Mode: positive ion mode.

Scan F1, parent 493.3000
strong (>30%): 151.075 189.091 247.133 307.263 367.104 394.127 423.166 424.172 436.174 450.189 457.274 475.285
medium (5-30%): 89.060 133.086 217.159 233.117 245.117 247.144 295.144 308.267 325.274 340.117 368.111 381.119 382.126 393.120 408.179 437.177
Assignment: Low-mass fragments fit 89.060 C4H9O2+. Formula: undetermined. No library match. RT 49.6 min.

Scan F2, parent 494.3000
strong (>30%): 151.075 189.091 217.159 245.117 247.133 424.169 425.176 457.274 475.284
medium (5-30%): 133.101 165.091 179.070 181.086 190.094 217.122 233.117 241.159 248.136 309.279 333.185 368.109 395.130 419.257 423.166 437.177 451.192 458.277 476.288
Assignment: Low-mass fragments fit 133.101 C10H13+. Formula: undetermined. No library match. RT 49.1 min.

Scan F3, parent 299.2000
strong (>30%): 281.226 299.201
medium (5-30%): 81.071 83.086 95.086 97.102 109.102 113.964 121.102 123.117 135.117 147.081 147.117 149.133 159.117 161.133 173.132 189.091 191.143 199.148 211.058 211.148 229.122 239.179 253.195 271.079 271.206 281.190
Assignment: Ion formula C20H27O2+; adduct and structure open. RT 49.4 min.
Fragment ions: 299.201 C20H27O2+ precursor; 281.190 C20H25O+ (H2O lost); 271.206 C19H27O+ (CO lost); 253.195 C19H25+ (CH2O2 lost); 239.179 C18H23+ (C2H4O2 lost); 229.122 C15H17O2+ (C5H10 lost); 211.148 C16H19+ (C4H8O2 lost); 199.148 C15H19+; 191.143 C13H19O+; 189.091 C12H13O2+; 173.132 C13H17+; 161.133 C12H17+; 159.117 C12H15+; 149.133 C11H17+; 147.117 C11H15+; 147.081 C10H11O+; 135.117 C10H15+; 123.117 C9H15+; 121.102 C9H13+; 109.102 C8H13+; 97.102 C7H13+; 95.086 C7H11+; 83.086 C6H11+; 81.071 C6H9+

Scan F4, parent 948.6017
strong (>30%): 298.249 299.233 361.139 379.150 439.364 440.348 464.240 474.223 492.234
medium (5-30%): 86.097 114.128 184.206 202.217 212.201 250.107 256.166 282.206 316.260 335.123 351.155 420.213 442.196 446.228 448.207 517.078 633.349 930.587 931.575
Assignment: Losses from the precursor: NH3 to 931.575. Low-mass fragments fit 114.128 C7H16N+, 86.097 C5H12N+. Formula: undetermined. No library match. RT 48.8 min.

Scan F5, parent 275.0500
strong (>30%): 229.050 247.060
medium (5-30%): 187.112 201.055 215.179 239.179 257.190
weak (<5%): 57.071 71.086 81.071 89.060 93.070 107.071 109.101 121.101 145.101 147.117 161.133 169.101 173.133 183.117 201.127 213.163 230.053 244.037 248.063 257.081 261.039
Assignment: Likely metal adduct ion. RT 49.0 min.

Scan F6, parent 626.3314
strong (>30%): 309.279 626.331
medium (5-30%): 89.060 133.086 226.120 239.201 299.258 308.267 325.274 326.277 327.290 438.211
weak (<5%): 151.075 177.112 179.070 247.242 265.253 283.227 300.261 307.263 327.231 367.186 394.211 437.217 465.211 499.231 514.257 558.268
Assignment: Ion formula probably C34H45N5NaO5+. This ion alone may not settle the call. RT 49.6 min.
Fragment ions: 626.331 C34H45N5NaO5+ precursor; 558.268 C29H37N5NaO5+ (C5H8 lost); 438.211 C21H29N5NaO4+; 327.290 C20H39O3+; 307.263 C20H35O2+; 299.258 C18H35O3+; 283.227 C17H31O3+; 265.253 C18H33O+; 239.201 C15H27O2+

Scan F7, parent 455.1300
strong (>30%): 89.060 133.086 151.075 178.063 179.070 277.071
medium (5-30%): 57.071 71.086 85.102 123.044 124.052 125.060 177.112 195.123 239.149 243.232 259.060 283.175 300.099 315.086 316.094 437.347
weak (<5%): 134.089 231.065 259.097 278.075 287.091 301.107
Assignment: Low-mass fragments fit 89.060 C4H9O2+, 85.102 C6H13+, 71.086 C5H11+, 57.071 C4H9+. Candidate ion formulas, none certain: C22H24NaO9+ (score 0.20, explains 89%); C17H28O12P+ (score 0.13, explains 94%). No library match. RT 49.8 min.

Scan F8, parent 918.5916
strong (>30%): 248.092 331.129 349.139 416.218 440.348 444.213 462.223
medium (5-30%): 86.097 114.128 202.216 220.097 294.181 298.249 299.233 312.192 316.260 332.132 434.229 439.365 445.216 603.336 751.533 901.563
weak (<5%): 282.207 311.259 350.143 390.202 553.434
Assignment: Low-mass fragments fit 114.128 C7H16N+, 86.097 C5H12N+. Formula: undetermined. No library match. RT 49.2 min.

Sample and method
Organism: Aspergillus nidulans
MS platform: Q Exactive
Preparation in this study: Organic solvent extracts of fungal cultures analysed by LC-MS/MS on a Q Exactive.
Run details: extract: organic solvent extract; genotype: rpdA knockdown; strain: FGSC A4
Study: Effect of HDAC inhibition on metabolome of Aspergillus nidulans and discovery of many aspercryptins
